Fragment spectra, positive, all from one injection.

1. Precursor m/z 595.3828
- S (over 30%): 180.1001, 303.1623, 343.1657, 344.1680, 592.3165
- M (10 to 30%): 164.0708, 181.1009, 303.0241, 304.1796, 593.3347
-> Best ion formula, uncertain: C33H55O9+. A better scan would help confirm this. Much of the strong signal is not assigned to this ion. It comes off at 4.8 min.

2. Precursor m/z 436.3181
- S (over 30%): 156.0786, 436.3222 [C24H42N3O4+ precursor]
- M (10 to 30%): 110.0712 [C5H8N3+], 417.3372, 418.3117 [C24H40N3O3+ (H2O lost)], 420.8030, 434.3031
- W (up to 10%): 249.1669, 338.4045, 400.3290
-> Best ion formula, uncertain: C24H42N3O4+. It comes off at 4.6 min.

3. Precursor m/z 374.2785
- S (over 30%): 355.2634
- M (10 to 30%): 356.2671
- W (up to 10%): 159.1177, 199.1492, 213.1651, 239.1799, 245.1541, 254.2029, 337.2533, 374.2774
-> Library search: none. Candidate ion formulas, none certain: C22H36N3O2+ (score 0.65, explains 96%); C20H37N3NaO2+ (score 0.09, explains 80%). Top candidate: [M+H]+ of C22H35N3O2. Under C22H36N3O2+: fragment formulas: 245.1541 C16H21O2+, 239.1799 C18H23+, 213.1651 C16H21+, 199.1492 C15H19+, 159.1177 C12H15+. It comes off at 4.6 min.

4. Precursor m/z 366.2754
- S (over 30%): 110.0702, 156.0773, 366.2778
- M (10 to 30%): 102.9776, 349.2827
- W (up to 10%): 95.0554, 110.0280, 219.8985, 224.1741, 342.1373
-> Ion C20H36N3O3+, likely [M+H]+ of C20H35N3O3; structure open. It comes off at 5.0 min.

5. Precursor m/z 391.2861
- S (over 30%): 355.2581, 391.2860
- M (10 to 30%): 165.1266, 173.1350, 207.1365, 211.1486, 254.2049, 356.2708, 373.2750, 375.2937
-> Best ion formula, uncertain: C24H39O4+. It comes off at 4.8 min.

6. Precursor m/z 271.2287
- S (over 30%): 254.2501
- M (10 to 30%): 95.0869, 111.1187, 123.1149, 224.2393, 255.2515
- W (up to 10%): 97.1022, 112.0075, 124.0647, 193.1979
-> Best ion formula, uncertain: C16H31O3+. A better scan would help confirm this. Much of the strong signal is not assigned to this ion. It comes off at 4.9 min.

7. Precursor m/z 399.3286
- S (over 30%): 381.3123 [C27H41O+ (H2O lost)], 399.3244 [C27H43O2+ precursor]
- M (10 to 30%): 81.0647, 119.0848 [C9H11+], 147.1158 [C11H15+], 157.1027 [C12H13+], 159.1185 [C12H15+], 170.1086, 215.1797 [C16H23+], 383.3341
-> Best ion formula, uncertain: C27H43O2+. It comes off at 4.7 min.
Ranked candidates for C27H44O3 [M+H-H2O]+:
- 0.25 Calcitriol, C=C1C(=CC=C2CCCC3(C)C2CCC3C(C)CCCC(C)(C)O)CC(O)CC1O
- 0.19 Secalciferol, C=C1CCC(O)CC1=CC=C1CCCC2(C)C1CCC2C(C)CCC(O)C(C)(C)O
- 0.06 Tacalcitol, C=C1C(=CC=C2CCCC3(C)C2CCC3C(C)CCC(O)C(C)C)CC(O)CC1O
- 0.50 something else

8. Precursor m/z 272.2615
- S (over 30%): 254.2494 [C16H32NO+ (H2O lost)]
- M (10 to 30%): 224.2413, 255.2532, 272.2604 [C16H34NO2+ precursor]
- W (up to 10%): 81.0694 [C6H9+], 183.1920, 211.2063 [C14H27O+ (C2H7NO lost)], 216.9844, 242.9543, 256.2588
-> Composition C16H34NO2+; not identified further. A better scan would help confirm this. It comes off at 4.9 min.

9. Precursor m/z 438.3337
- S (over 30%): 110.0698, 156.0771 [C6H10N3O2+], 420.3243 [C24H42N3O3+ (H2O lost)], 438.3347 [C24H44N3O4+ precursor]
- M (10 to 30%): 421.3230
- W (up to 10%): 89.9671, 145.1010 [C11H13+], 157.0834, 436.3126
-> Best ion formula, uncertain: C24H44N3O4+. A better scan would help confirm this. It comes off at 4.9 min.
Ranked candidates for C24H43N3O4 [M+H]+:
- 0.08 CCCCCCCCCCCCCCCC(O)CC(=O)NC(Cc1cnc[nH]1)C(=O)O (in silico)
- 0.04 CCCCCCCCCCCCCCCCC(O)C(=O)NC(Cc1cnc[nH]1)C(=O)O (in silico)
- 0.88 something else

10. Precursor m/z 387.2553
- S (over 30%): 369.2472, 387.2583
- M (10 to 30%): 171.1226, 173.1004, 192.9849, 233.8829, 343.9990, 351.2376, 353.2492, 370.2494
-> Best ion formula, uncertain: C24H35O4+. It comes off at 4.7 min.

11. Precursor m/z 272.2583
- S (over 30%): 254.2470 [C16H32NO+ (H2O lost)], 272.2607 [C16H34NO2+ precursor]
- M (10 to 30%): 224.2380 [C15H30N+ (CH4O2 lost)], 237.2222 [C16H29O+ (H2O + NH3 lost)], 255.2529, 262.1545
- W (up to 10%): 86.0630, 121.0989, 210.1077, 246.0660
-> Ion C16H34NO2+, likely [M+H]+ of C16H33NO2; structure open. It comes off at 4.8 min.

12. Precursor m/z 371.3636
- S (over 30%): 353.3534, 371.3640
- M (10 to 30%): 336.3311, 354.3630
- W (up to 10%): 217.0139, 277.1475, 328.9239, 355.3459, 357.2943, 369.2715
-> Best ion formula, uncertain: C22H47N2O2+. It comes off at 4.9 min.

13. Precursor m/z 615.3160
- S (over 30%): 202.0858, 313.1532, 325.1537, 615.3137
- M (10 to 30%): 314.1570, 326.1553, 413.2376, 511.2099 [C30H32NaO6+]
- W (up to 10%): 180.1020 [C10H14NO2+], 490.2300
-> [M+Na]+ of C33H44N4O6; best candidate, uncertain: Urobilinogen, CCC1=C(C)C(Cc2[nH]c(Cc3[nH]c(CC4NC(=O)C(C)=C4CC)c(C)c3CCC(=O)O)c(CCC(=O)O)c2C)NC1=O. It comes off at 4.7 min.
Ranked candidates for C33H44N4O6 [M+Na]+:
- 0.63 Urobilinogen, CCC1=C(C)C(Cc2[nH]c(Cc3[nH]c(CC4NC(=O)C(C)=C4CC)c(C)c3CCC(=O)O)c(CCC(=O)O)c2C)NC1=O
- 0.07 CCC1=C(C)C(Cc2[nH]c(Cc3[nH]c(CC4NC(=O)C(CC)=C4C)c(C)c3CCC(=O)O)c(CCC(=O)O)c2C)NC1=O
- 0.30 something else

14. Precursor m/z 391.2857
- S (over 30%): 337.2532 [C24H33O+ (3 H2O lost)], 355.2636 [C24H35O2+ (2 H2O lost)], 373.2753 [C24H37O3+ (H2O lost)]
- M (10 to 30%): 356.2680, 374.2783
- W (up to 10%): 147.1168 [C11H15+], 159.1169 [C12H15+], 319.2410 [C24H31+ (H8O4 lost)], 338.2576, 391.2830 [C24H39O4+ precursor]
-> Likely cholic acid, CC(CCC(=O)O)C1CCC2C3C(O)CC4CC(O)CCC4(C)C3CC(O)C12C or a close isomer (C24H40O5, [M+H-H2O]+). It comes off at 4.9 min.
Ranked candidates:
- 0.36 cholic acid, CC(CCC(=O)O)C1CCC2C3C(O)CC4CC(O)CCC4(C)C3CC(O)C12C as [M+H-H2O]+
- 0.04 CC(CCC(=O)O)C1CCC2C3CCC4CC(O)CCC4(C)C34OC4CC12C as [M+H]+
- 0.04 3beta-Hydroxy-11-oxo-5beta-cholan-24-oic Acid, CC(CCC(=O)O)C1CCC2C3CCC4CC(O)CCC4(C)C3C(=O)CC12C as [M+H]+
- 0.04 CC(CCC(=O)O)C1CCC2C3C(O)CC4CC(O)CCC4(C)C3C(O)CC12C as [M+H-H2O]+
- 0.04 3alpha,12alpha,15alpha-Trihydroxy-5beta-cholan-24-oic Acid, CC(CCC(=O)O)C1CC(O)C2C3CCC4CC(O)CCC4(C)C3CC(O)C12C as [M+H-H2O]+
- 0.48 something else

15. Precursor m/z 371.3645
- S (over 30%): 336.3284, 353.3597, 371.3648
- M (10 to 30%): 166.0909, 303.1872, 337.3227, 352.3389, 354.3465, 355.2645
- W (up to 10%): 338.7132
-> Best ion formula, uncertain: C22H47N2O2+. A better scan would help confirm this. It comes off at 4.9 min.

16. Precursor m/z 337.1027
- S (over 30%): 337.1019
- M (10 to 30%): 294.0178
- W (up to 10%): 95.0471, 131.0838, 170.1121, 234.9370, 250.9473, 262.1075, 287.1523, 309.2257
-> Best ion formula, uncertain: C18H18NaO5+. This ion alone may not settle the call. It comes off at 4.9 min.

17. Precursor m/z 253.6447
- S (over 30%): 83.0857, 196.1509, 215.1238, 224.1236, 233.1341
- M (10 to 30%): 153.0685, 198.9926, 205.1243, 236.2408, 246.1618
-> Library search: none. No formula scored well. It comes off at 4.9 min.

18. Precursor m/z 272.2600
- S (over 30%): 254.2494 [C16H32NO+ (H2O lost)]
- M (10 to 30%): 224.2365 [C15H30N+ (CH4O2 lost)], 255.2468, 272.2597 [C16H34NO2+ precursor]
- W (up to 10%): 104.0695 [C4H10NO2+], 157.1116, 195.1074, 230.1200, 233.9193, 261.1345
-> Ion C16H34NO2+, likely [M+H]+ of C16H33NO2; structure open. A better scan would help confirm this. It comes off at 4.9 min.

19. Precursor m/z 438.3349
- S (over 30%): 110.0705 [C5H8N3+], 156.0786, 438.3351 [C24H44N3O4+ precursor]
- M (10 to 30%): 420.3222 [C24H42N3O3+ (H2O lost)]
- W (up to 10%): 95.0615 [C5H7N2+], 374.3247, 391.4725, 399.0768, 421.3234, 436.3098
-> Best ion formula, uncertain: C24H44N3O4+. It comes off at 4.9 min.
Ranked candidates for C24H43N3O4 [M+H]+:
- 0.11 CCCCCCCCCCCCCCCC(O)CC(=O)NC(Cc1cnc[nH]1)C(=O)O (in silico)
- 0.05 CCCCCCCCCCCCCCCCC(O)C(=O)NC(Cc1cnc[nH]1)C(=O)O (in silico)
- 0.84 something else

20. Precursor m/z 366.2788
- S (over 30%): 110.0705 [C5H8N3+], 156.0762 [C6H10N3O2+], 366.2766 [C20H36N3O3+ precursor]
- M (10 to 30%): 83.0616 [C4H7N2+], 204.9693, 280.1780, 291.1371, 353.1613
- W (up to 10%): 199.1464 [C10H19N2O2+], 220.0832
-> Tentatively C14:0 N-Acyl Histidine, CCCCCCCCCCCCCC(=O)NC(Cc1cnc[nH]1)C(=O)O or a related isomer (C20H35N3O3, [M+H]+). It comes off at 5.0 min.
Ranked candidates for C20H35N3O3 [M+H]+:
- 0.44 C14:0 N-Acyl Histidine, CCCCCCCCCCCCCC(=O)NC(Cc1cnc[nH]1)C(=O)O
- 0.56 something else

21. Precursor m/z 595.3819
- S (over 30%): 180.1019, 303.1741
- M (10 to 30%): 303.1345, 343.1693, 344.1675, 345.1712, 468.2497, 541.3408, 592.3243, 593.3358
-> Best ion formula, uncertain: C33H55O9+. A better scan would help confirm this. Much of the strong signal is not assigned to this ion. It comes off at 4.8 min.

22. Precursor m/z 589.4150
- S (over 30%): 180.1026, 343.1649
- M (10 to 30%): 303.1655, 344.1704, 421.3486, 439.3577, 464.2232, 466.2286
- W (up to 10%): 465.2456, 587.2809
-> Composition C35H57O7+; not identified further. A better scan would help confirm this. Much of the strong signal is not assigned to this ion. It comes off at 4.8 min.

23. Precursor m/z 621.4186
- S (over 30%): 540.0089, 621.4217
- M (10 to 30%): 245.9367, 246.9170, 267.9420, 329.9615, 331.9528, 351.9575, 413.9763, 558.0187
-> Composition C30H62NaO11+; not identified further. This ion alone may not settle the call. Much of the strong signal is not assigned to this ion. It comes off at 4.9 min.

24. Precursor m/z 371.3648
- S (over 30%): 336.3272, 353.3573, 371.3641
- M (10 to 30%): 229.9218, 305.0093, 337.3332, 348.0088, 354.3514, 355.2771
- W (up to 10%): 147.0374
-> Best ion formula, uncertain: C22H47N2O2+. A better scan would help confirm this. It comes off at 5.0 min.

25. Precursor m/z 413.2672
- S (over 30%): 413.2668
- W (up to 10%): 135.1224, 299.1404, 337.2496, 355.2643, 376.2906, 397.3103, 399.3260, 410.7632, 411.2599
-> Best ion formula, uncertain: C24H38NaO4+. It comes off at 4.9 min.

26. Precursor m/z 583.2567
- S (over 30%): 583.2559 [C33H35N4O6+ precursor]
- M (10 to 30%): 297.1240 [C17H17N2O3+], 580.3712
- W (up to 10%): 199.0174, 209.1041, 211.1236 [C14H15N2+], 298.1278, 299.1334 [C12H19N4O5+], 301.1638, 460.1807
-> Best ion formula, uncertain: C33H35N4O6+. It comes off at 4.6 min.
Ranked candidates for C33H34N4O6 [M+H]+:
- 0.05 C=CC1=C(C)C(=O)NC1=Cc1[nH]c(Cc2[nH]c3c(c2CCC(=O)O)C(C)C2=C(C=C)C(=O)NC2=C3)c(CCC(=O)O)c1C
- 0.05 C=Cc1c(C=C2NC(=O)C(CCC(=O)O)=C2C)[nH]c(C=c2[nH]c(=CC3=NC(=O)C(CCC(=O)O)=C3C)c(C)c2C=C)c1C
- 0.90 something else

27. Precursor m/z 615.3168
- S (over 30%): 202.0852, 313.1542, 325.1539, 615.3197 [C33H44N4NaO6+ precursor]
- M (10 to 30%): 314.1569, 413.2389, 511.2106 [C30H32NaO6+]
- W (up to 10%): 326.1540, 395.2277, 491.2290
-> [M+Na]+ of C33H44N4O6; best candidate, uncertain: Urobilinogen, CCC1=C(C)C(Cc2[nH]c(Cc3[nH]c(CC4NC(=O)C(C)=C4CC)c(C)c3CCC(=O)O)c(CCC(=O)O)c2C)NC1=O. Class: Tetrapyrroles and derivatives. It comes off at 4.7 min.
Ranked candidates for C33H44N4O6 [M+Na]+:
- 0.62 Urobilinogen, CCC1=C(C)C(Cc2[nH]c(Cc3[nH]c(CC4NC(=O)C(C)=C4CC)c(C)c3CCC(=O)O)c(CCC(=O)O)c2C)NC1=O
- 0.07 CCC1=C(C)C(Cc2[nH]c(Cc3[nH]c(CC4NC(=O)C(CC)=C4C)c(C)c3CCC(=O)O)c(CCC(=O)O)c2C)NC1=O
- 0.31 something else

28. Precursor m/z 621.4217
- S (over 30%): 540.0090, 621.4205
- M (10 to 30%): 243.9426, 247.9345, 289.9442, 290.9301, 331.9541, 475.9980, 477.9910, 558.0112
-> Composition C30H62NaO11+; not identified further. This ion alone may not settle the call. Much of the strong signal is not assigned to this ion. It comes off at 4.8 min.

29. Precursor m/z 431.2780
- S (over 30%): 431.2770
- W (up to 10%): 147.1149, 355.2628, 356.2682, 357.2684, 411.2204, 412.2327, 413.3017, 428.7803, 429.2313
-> Composition C24H40NaO5+; not identified further. A better scan would help confirm this. It comes off at 4.6 min.

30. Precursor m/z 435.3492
- S (over 30%): 110.0718, 156.0782, 381.3177 [C27H41O+ (3 H2O lost)], 420.3235
- M (10 to 30%): 399.3298 [C27H43O2+ (2 H2O lost)], 400.3295
- W (up to 10%): 271.2083, 374.3191, 417.3405 [C27H45O3+ (H2O lost)], 421.3274
-> Ion C27H47O4+, likely [M+H]+ of C27H46O4; structure open. It comes off at 5.0 min.

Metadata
Organism: Homo sapiens
MS platform: impact
Material: feces
Method: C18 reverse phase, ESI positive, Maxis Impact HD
Extract: ethanol-water (9:1)
Time: day 2
Clinical group: healthy
Title: Malawi Legume Study
Accession: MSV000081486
